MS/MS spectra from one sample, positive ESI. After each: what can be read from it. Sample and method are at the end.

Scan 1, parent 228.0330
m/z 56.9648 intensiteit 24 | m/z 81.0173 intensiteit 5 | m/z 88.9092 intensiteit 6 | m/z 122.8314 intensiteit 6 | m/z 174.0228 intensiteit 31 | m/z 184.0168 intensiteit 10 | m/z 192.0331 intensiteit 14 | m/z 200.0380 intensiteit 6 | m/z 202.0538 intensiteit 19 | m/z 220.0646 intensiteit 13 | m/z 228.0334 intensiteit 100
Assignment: Reads as calcium adduct ion (CaC11H10NO2+). Estimated probability 0.78.

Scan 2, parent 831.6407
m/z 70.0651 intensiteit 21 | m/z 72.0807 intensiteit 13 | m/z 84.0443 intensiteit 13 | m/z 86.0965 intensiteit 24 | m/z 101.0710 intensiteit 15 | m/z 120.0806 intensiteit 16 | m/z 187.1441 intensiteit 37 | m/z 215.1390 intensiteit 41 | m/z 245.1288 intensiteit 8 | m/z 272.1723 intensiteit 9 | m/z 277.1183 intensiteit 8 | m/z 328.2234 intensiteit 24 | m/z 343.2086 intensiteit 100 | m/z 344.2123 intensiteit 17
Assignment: Low-mass fragments fit 120.0806 C8H10N+, 101.0710 C4H9N2O+, 86.0965 C5H12N+, 84.0443 C4H6NO+, 72.0807 C4H10N+, 70.0651 C4H8N+.

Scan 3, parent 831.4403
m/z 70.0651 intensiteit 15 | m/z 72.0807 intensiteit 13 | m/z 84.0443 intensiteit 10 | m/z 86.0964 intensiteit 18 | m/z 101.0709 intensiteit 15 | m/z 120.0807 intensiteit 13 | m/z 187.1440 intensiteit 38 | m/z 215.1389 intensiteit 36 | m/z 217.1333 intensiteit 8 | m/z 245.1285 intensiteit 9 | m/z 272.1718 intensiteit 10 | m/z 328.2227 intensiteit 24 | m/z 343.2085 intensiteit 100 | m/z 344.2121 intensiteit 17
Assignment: Low-mass fragments fit 120.0807 C8H10N+, 101.0709 C4H9N2O+, 86.0964 C5H12N+, 84.0443 C4H6NO+, 72.0807 C4H10N+, 70.0651 C4H8N+.

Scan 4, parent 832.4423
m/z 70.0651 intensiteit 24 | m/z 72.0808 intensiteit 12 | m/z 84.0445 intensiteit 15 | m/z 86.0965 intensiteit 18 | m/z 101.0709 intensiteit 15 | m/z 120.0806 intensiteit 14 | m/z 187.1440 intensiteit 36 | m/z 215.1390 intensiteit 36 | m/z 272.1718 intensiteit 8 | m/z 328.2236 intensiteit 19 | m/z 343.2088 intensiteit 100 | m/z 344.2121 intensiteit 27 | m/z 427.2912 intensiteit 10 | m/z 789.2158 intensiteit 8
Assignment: Low-mass fragments fit 120.0806 C8H10N+, 101.0709 C4H9N2O+, 86.0965 C5H12N+, 84.0445 C4H6NO+, 72.0808 C4H10N+, 70.0651 C4H8N+.

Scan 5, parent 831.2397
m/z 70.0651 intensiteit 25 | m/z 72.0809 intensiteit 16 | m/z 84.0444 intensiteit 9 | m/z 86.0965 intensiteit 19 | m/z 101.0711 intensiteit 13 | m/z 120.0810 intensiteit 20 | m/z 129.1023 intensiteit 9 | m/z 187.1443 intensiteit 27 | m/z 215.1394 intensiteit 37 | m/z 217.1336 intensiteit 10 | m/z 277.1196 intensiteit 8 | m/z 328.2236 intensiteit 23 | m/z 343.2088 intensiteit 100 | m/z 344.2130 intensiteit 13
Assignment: Low-mass fragments fit 129.1023 C6H13N2O+, 120.0810 C8H10N+, 101.0711 C4H9N2O+, 86.0965 C5H12N+, 84.0444 C4H6NO+, 72.0809 C4H10N+, 70.0651 C4H8N+.

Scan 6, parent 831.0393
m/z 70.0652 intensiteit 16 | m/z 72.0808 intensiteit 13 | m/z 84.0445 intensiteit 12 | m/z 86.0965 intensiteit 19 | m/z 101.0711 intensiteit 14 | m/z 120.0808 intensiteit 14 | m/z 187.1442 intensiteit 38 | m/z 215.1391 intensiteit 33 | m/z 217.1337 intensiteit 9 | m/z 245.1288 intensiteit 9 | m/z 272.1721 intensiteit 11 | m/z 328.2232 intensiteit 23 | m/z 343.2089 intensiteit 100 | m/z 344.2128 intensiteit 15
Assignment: Low-mass fragments fit 120.0808 C8H10N+, 101.0711 C4H9N2O+, 86.0965 C5H12N+, 84.0445 C4H6NO+, 72.0808 C4H10N+, 70.0652 C4H8N+.

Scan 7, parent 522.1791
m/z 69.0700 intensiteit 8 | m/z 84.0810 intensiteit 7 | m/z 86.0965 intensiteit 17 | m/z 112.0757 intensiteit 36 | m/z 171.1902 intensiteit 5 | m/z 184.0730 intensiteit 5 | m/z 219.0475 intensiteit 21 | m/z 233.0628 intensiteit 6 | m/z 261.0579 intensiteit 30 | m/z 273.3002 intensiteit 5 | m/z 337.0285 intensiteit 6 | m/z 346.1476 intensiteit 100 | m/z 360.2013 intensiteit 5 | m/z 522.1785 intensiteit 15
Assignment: Neutral losses: C6H8O6 to 346.1476. Ranked ion formulas (unconfirmed): C19H33NNaO14+ (78% of fragment height); C25H32NO9S+ (78% of fragment height). Top candidate: [M+Na]+ of C19H33NO14. If C19H33NNaO14+: fragment formulas: 360.2013 C17H30NO7+, 346.1476 C13H25NNaO8+, 261.0579 C8H14NaO8+, 233.0628 C7H14NaO7+, 219.0475 C6H12NaO7+, 112.0757 C6H10NO+, 86.0965 C5H12N+, 84.0810 C5H10N+, 69.0700 C5H9+.

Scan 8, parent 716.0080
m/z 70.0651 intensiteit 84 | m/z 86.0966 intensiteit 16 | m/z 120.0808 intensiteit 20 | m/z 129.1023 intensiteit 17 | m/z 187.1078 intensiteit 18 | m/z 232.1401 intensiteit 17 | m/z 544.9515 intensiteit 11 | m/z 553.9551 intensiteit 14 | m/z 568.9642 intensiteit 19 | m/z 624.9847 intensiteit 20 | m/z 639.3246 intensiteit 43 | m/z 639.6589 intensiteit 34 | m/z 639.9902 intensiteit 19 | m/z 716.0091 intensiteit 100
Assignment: Neutral losses: C6H10O5 to 553.9551. Low-mass fragments fit 129.1023 C6H13N2O+, 120.0808 C8H10N+, 86.0966 C5H12N+, 70.0651 C4H8N+.

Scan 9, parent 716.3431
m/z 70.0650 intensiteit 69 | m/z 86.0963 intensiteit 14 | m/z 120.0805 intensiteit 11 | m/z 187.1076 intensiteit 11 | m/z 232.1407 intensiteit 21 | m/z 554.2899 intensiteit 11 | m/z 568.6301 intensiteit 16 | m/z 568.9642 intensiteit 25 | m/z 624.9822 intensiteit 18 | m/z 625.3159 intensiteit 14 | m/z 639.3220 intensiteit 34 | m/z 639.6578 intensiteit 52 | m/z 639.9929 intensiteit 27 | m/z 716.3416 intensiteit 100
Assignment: Neutral losses: C6H10O5 to 554.2899. Low-mass fragments fit 120.0805 C8H10N+, 86.0963 C5H12N+, 70.0650 C4H8N+.

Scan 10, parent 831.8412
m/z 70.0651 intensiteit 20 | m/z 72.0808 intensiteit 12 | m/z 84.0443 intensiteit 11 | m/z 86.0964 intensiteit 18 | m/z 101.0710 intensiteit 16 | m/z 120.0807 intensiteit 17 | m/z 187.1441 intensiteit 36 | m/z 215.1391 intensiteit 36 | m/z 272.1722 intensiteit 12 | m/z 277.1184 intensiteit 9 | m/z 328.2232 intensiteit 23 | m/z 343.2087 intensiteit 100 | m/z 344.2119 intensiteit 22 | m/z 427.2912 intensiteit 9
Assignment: Low-mass fragments fit 120.0807 C8H10N+, 101.0710 C4H9N2O+, 86.0964 C5H12N+, 84.0443 C4H6NO+, 72.0808 C4H10N+, 70.0651 C4H8N+.

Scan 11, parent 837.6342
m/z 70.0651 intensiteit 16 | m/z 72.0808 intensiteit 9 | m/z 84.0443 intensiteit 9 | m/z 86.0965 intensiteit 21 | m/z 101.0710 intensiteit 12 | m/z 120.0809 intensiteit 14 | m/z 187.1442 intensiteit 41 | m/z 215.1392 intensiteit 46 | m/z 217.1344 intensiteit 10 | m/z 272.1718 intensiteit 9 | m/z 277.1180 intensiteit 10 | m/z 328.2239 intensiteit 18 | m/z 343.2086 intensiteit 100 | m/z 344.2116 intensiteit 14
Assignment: Low-mass fragments fit 120.0809 C8H10N+, 101.0710 C4H9N2O+, 86.0965 C5H12N+, 84.0443 C4H6NO+, 72.0808 C4H10N+, 70.0651 C4H8N+.

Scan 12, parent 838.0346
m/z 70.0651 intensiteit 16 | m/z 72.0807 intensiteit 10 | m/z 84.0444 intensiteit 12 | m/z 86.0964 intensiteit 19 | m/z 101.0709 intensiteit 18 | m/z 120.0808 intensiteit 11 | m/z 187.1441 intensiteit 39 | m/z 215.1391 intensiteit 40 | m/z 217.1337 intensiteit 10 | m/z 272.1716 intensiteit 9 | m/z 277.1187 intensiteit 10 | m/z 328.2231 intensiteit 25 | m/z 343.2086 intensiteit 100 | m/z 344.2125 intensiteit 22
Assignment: Low-mass fragments fit 120.0808 C8H10N+, 101.0709 C4H9N2O+, 86.0964 C5H12N+, 84.0444 C4H6NO+, 72.0807 C4H10N+, 70.0651 C4H8N+.

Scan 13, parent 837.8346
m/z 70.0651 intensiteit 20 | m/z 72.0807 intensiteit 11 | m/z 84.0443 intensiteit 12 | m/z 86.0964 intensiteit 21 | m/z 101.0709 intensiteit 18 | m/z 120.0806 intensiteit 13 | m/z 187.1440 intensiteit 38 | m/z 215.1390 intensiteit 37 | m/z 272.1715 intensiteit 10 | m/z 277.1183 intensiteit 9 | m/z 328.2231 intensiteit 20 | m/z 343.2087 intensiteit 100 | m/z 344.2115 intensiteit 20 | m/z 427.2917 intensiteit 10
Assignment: Low-mass fragments fit 120.0806 C8H10N+, 101.0709 C4H9N2O+, 86.0964 C5H12N+, 84.0443 C4H6NO+, 72.0807 C4H10N+, 70.0651 C4H8N+.

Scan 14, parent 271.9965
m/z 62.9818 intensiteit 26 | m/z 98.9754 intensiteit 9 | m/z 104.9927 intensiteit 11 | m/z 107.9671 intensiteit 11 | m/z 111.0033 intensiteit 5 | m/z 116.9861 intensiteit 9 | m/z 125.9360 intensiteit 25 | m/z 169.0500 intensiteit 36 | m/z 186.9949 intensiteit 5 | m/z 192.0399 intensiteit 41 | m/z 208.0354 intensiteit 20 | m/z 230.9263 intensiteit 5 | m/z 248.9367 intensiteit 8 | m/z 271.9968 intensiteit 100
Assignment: Neutral losses: SO3 to 192.0399.

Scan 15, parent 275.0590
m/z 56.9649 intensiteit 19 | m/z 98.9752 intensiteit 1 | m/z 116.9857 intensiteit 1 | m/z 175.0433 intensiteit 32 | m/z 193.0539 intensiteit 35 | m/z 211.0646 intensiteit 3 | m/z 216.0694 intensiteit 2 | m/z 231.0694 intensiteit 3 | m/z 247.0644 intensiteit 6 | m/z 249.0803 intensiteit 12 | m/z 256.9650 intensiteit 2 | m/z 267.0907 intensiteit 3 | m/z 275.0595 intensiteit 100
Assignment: Reads as calcium adduct ion (CaC13H15O4+). Estimated probability 0.83.

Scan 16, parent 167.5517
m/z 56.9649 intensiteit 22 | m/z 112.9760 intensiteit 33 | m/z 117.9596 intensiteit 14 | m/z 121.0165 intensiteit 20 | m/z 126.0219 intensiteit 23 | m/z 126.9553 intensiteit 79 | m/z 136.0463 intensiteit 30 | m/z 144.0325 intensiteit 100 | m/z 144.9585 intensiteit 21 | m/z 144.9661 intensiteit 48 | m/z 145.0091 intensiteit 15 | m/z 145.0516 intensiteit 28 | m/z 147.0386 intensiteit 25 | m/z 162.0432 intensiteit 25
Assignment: No annotation.

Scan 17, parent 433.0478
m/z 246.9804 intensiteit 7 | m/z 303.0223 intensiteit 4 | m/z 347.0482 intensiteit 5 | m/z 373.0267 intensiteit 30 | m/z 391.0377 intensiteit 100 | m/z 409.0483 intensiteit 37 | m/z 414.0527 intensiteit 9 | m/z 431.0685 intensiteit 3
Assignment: Neutral losses: C2H2O to 391.0377, C2H4O2 to 373.0267. Ranked ion formulas (unconfirmed): C14H17N4O8S2+ (76% of fragment height). Top candidate: [M+H]+ of C14H16N4O8S2. If C14H17N4O8S2+: main product ions: 391.0377 C12H15N4O7S2+, 373.0267 C12H13N4O6S2+, 347.0482 C11H15N4O5S2+.

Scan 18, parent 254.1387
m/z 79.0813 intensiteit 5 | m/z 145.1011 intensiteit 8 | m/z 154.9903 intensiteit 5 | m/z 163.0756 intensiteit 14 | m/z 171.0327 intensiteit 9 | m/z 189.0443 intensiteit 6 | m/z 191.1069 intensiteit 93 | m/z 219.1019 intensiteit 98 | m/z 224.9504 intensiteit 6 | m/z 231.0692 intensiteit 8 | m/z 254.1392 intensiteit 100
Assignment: [M+NH4]+ of C13H16O4, probably Ibuprofen carboxy acid, CC(Cc1ccc(C(C)C(=O)O)cc1)C(=O)O. Estimated probability 0.89.
Annotated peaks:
- 254.1392 = C13H20NO4+ (precursor)
- 219.1019 = C13H15O3+ (loss of H2O + NH3)
- 191.1069 = C12H15O2+ (loss of CH5NO2)
- 163.0756 = C10H11O2+ (loss of C3H9NO2)
- 145.1011 = C11H13+
Structure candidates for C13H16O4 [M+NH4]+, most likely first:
- 89% Ibuprofen carboxy acid, CC(Cc1ccc(C(C)C(=O)O)cc1)C(=O)O
- 11% none of these

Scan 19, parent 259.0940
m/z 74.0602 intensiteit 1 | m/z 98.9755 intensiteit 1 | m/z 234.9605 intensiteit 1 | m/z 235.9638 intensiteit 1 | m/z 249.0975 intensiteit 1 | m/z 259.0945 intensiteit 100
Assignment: Ion formula C13H16NaO4+; adduct and structure open. Another ion of the same compound would help confirm this.

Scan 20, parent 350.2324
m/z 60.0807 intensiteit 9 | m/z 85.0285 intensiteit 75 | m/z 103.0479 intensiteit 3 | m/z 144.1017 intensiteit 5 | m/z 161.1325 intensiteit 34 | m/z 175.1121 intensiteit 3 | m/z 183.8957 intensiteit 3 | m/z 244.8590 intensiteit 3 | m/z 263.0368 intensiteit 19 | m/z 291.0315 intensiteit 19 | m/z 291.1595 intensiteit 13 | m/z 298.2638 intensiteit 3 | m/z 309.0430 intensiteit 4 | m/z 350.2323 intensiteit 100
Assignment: Ion C20H32NO4+, likely [M+H]+ of C20H31NO4; structure open. Estimated probability 0.74.
Annotated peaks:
- 350.2323 = C20H32NO4+ (precursor)
- 291.1595 = C17H23O4+ (loss of C3H9N)
- 161.1325 = C12H17+
- 144.1017 = C7H14NO2+
- 85.0285 = C4H5O2+
- 60.0807 = C3H10N+
Structure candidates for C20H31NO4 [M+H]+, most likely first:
- 15% CC(C)Cc1ccc(C(C)C(=O)OC(CC(=O)[O-])C[N+](C)(C)C)cc1 (in silico)
- 85% none of these

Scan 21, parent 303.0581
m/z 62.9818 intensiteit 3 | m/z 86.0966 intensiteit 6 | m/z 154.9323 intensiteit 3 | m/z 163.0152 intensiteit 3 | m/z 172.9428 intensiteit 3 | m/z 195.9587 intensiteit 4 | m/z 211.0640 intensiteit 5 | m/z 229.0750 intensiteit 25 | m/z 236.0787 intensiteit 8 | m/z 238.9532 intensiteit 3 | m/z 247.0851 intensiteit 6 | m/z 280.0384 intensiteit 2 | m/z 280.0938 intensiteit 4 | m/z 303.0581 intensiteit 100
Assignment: Low-mass fragments fit 86.0966 C5H12N+.

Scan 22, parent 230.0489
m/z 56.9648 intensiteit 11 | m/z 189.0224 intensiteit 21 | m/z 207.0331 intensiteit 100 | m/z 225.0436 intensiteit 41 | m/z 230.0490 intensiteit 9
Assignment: Likely siloxane background ion. Estimated probability 0.95.

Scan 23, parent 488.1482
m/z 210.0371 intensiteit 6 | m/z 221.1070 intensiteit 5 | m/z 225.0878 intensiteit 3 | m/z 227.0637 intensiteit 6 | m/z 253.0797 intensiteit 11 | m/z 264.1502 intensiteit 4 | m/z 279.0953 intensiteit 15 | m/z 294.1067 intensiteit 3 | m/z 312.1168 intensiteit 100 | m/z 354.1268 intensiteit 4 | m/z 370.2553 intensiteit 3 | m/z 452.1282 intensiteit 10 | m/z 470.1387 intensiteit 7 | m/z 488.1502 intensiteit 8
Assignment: Neutral losses: C6H8O6 to 312.1168. Ranked ion formulas (unconfirmed): C23H26N3O7S+ (89% of fragment height). Top candidate: [M+H]+ of C23H25N3O7S. If C23H26N3O7S+: fragment formulas: 470.1387 C23H24N3O6S+, 452.1282 C23H22N3O5S+, 312.1168 C17H18N3OS+, 279.0953 C17H15N2S+, 253.0797 C15H13N2S+, 227.0637 C13H11N2S+, 221.1070 C15H13N2+, 210.0371 C13H8NS+.

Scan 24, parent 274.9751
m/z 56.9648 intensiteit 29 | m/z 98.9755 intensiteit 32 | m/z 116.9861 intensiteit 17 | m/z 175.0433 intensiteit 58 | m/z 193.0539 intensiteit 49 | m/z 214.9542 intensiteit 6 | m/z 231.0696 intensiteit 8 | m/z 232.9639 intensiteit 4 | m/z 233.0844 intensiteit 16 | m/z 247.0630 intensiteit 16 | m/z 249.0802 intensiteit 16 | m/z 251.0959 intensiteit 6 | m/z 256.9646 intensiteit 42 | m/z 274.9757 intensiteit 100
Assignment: Neutral losses: H2O to 256.9646, C2H4O2 to 214.9542.

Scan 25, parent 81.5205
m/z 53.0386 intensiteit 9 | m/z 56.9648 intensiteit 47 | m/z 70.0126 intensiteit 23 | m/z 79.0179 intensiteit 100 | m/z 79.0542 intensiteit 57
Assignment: Unassigned.

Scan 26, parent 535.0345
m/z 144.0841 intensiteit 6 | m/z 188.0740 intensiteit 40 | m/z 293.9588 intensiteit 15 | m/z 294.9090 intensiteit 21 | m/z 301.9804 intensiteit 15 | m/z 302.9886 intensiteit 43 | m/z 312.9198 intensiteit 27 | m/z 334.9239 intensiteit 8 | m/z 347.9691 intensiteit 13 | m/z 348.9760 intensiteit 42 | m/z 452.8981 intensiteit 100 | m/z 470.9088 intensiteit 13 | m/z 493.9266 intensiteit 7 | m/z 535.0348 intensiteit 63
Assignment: Likely inorganic or metal-containing ion. Estimated probability 0.65.

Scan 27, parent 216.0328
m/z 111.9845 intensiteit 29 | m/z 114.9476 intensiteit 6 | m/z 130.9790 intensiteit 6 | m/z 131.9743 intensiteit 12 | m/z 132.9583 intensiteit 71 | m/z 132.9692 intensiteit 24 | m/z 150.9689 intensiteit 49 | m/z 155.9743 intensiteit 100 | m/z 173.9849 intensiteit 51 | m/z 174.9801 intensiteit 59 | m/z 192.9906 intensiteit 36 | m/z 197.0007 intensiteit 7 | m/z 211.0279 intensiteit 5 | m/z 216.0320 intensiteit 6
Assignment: Likely inorganic or metal-containing ion. Estimated probability 0.65.

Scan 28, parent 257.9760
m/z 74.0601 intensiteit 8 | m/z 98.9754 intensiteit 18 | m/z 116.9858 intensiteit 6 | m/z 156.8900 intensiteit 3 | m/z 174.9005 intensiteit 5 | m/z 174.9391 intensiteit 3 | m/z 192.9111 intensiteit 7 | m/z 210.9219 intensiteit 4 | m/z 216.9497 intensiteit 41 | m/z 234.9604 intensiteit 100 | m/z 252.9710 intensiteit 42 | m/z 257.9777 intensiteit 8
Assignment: Likely inorganic or metal-containing ion. Estimated probability 0.80.

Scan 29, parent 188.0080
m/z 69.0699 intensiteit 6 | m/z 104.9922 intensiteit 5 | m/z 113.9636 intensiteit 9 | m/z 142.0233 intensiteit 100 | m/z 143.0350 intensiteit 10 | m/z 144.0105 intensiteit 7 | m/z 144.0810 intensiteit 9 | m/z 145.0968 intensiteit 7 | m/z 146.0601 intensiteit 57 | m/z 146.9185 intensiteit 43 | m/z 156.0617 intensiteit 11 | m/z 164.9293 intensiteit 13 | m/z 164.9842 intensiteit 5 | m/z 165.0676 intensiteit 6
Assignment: No confident match or formula.
